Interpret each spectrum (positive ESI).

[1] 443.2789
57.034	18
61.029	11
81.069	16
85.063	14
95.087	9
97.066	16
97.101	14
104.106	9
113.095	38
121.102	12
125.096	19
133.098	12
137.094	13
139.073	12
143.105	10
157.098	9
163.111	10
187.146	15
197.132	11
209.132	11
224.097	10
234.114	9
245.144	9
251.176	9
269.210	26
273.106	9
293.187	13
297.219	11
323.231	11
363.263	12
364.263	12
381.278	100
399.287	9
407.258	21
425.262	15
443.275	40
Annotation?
Tentative composition C27H39O5+.
Assigned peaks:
  57.034 = C3H5O+
  61.029 = C2H5O2+
  81.069 = C6H9+
  97.101 = C7H13+
  113.095 = C7H13O+
  125.096 = C8H13O+
  163.111 = C11H15O+
  197.132 = C15H17+
  209.132 = C16H17+
  269.210 = C16H29O3+
  381.278 = C26H37O2+ (loss of CH2O3)
  407.258 = C27H35O3+ (loss of 2 H2O)
  443.275 = precursor

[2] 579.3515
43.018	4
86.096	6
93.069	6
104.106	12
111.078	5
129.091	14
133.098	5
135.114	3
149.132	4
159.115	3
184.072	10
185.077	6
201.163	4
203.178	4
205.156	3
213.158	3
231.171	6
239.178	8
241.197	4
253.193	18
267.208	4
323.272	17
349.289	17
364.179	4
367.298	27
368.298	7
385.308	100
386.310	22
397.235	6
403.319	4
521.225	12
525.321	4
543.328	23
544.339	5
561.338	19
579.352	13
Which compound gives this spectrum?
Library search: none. Formula: undetermined. By mass alone: 104.106 C5H14NO+, 86.096 C5H12N+.

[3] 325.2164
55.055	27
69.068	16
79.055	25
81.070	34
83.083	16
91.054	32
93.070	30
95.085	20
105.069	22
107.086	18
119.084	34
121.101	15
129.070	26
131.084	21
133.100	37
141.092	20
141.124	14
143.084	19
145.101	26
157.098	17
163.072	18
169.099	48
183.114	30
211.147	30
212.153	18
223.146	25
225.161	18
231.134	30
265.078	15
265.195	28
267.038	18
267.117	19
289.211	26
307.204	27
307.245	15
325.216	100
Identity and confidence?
The ion is C22H29O2+.

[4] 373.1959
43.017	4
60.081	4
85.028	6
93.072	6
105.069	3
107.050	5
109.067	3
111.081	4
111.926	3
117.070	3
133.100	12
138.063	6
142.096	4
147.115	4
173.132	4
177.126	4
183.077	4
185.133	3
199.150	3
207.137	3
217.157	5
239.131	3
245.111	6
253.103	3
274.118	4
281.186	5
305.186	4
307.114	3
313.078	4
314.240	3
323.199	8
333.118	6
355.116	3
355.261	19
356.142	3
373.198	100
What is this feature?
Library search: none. Formula: undetermined. By mass alone: 173.132 C13H17+, 117.070 C9H9+, 111.081 C7H11O+, 85.028 C4H5O2+, 60.081 C3H10N+, 43.017 C2H3O+.

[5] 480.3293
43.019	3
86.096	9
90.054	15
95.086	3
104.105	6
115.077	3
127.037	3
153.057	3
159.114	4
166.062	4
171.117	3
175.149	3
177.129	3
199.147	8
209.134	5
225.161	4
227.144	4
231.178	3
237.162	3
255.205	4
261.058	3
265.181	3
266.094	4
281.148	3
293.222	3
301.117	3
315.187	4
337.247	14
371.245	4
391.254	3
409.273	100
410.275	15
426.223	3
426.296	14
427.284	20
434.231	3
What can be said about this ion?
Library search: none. Tentative formulas, best first: C27H46NO6+ (score 0.08, explains 50%). Losses from the precursor: 3 H2O to 426.296. By mass alone: 90.054 C3H8NO2+, 86.096 C5H12N+.

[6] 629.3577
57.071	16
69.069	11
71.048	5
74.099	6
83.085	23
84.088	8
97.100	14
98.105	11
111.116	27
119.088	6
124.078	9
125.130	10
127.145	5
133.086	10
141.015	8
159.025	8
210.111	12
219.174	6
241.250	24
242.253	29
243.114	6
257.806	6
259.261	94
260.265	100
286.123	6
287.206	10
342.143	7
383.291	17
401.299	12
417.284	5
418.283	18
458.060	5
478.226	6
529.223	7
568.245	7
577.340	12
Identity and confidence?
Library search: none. Formula: undetermined. By mass alone: 133.086 C6H13O3+, 111.116 C8H15+, 83.085 C6H11+.

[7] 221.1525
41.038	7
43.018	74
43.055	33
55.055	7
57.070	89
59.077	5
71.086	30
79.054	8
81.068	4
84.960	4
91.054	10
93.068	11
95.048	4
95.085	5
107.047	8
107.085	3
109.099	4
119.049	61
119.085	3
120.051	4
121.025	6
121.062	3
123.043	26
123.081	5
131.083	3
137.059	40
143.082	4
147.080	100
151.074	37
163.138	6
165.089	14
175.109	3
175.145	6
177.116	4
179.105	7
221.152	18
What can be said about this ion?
Tentative composition C14H21O2+.
Assigned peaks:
  41.038 = C3H5+
  43.018 = C2H3O+
  43.055 = C3H7+
  55.055 = C4H7+
  57.070 = C4H9+
  71.086 = C5H11+
  79.054 = C6H7+
  91.054 = C7H7+
  95.085 = C7H11+
  119.049 = C8H7O+
  123.081 = C8H11O+ (loss of C6H10O)
  137.059 = C8H9O2+ (loss of C6H12)
  147.080 = C10H11O+ (loss of C4H10O)
  221.152 = precursor

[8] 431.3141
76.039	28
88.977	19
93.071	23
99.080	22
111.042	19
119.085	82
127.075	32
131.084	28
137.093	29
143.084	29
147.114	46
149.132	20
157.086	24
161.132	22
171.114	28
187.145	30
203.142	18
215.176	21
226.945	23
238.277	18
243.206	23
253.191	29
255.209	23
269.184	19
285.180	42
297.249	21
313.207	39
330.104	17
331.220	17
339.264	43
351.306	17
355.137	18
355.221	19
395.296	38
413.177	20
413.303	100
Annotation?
The ion is C27H43O4+.

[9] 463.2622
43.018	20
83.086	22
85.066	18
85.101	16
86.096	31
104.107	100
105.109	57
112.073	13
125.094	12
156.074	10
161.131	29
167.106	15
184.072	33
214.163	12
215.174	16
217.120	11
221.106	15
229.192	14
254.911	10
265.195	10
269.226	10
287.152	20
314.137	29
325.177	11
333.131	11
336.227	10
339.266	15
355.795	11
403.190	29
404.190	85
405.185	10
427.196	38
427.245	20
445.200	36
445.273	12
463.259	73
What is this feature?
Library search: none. Formula: undetermined. By mass alone: 104.107 C5H14NO+, 86.096 C5H12N+, 85.101 C6H13+, 83.086 C6H11+, 43.018 C2H3O+.

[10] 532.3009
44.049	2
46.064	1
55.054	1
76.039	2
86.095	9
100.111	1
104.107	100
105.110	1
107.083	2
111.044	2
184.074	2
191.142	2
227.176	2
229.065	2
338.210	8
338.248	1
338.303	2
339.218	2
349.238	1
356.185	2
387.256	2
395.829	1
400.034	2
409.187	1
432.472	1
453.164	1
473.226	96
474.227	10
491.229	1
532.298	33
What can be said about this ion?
C24H48NNaO8P+; most likely C24H48NO8P as [M+Na]+. No structure assigned. Likely class: Glycerophospholipids.
Assigned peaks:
  86.095 = C5H12N+
  104.107 = C5H14NO+
  473.226 = C21H39NaO8P+ (loss of C3H9N)
  532.298 = precursor

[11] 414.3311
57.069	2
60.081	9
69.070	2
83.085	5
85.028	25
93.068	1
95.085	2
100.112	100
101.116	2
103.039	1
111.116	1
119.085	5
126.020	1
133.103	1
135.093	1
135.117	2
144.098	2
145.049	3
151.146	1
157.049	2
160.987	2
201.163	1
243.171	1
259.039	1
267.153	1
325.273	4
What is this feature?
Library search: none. Tentative formulas, best first: C22H44N3O4+ (score 0.15, explains 71%). By mass alone: 119.085 C9H11+, 100.112 C6H14N+, 85.028 C4H5O2+, 83.085 C6H11+.

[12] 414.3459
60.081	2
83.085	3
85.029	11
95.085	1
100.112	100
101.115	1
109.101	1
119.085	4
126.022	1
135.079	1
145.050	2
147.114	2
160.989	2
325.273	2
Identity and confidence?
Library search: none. Tentative formulas, best first: C26H44N3O+ (score 0.19, explains 62%). By mass alone: 100.112 C6H14N+, 85.029 C4H5O2+.

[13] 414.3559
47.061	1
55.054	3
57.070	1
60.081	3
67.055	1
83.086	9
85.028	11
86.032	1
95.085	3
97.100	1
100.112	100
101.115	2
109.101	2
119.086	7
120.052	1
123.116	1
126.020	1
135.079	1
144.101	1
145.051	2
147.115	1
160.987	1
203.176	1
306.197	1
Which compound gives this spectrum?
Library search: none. Tentative formulas, best first: C24H48NO4+ (score 0.46, explains 57%). By mass alone: 100.112 C6H14N+, 85.028 C4H5O2+, 83.086 C6H11+.

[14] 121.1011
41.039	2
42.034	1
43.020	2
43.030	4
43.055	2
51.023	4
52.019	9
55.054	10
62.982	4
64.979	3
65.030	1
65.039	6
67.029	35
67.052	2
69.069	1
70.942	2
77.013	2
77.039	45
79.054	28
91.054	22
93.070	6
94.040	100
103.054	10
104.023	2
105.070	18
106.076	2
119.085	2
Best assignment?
The ion is C9H13+.

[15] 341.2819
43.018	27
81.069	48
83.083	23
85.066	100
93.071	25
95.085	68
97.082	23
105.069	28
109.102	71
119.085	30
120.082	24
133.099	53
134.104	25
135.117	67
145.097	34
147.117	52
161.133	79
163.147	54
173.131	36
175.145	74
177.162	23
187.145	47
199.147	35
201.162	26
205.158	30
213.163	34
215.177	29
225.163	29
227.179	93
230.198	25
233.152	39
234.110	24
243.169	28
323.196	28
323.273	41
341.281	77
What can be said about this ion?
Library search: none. Formula: undetermined. By mass alone: 147.117 C11H15+, 135.117 C10H15+, 119.085 C9H11+, 105.069 C8H9+, 95.085 C7H11+, 81.069 C6H9+, 43.018 C2H3O+.

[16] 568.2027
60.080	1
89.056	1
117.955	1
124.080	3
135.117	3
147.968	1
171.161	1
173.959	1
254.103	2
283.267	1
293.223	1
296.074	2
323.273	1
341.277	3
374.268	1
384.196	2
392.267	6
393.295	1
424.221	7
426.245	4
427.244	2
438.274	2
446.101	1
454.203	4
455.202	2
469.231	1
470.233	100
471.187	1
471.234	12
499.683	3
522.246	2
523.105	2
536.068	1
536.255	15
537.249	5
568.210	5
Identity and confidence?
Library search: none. Tentative formulas, best first: C20H40KN3O11P+ (score 0.13, explains 67%).

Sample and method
Sample origin: Homo sapiens
MS platform: 6545 Q-TOF LC/MS
Title: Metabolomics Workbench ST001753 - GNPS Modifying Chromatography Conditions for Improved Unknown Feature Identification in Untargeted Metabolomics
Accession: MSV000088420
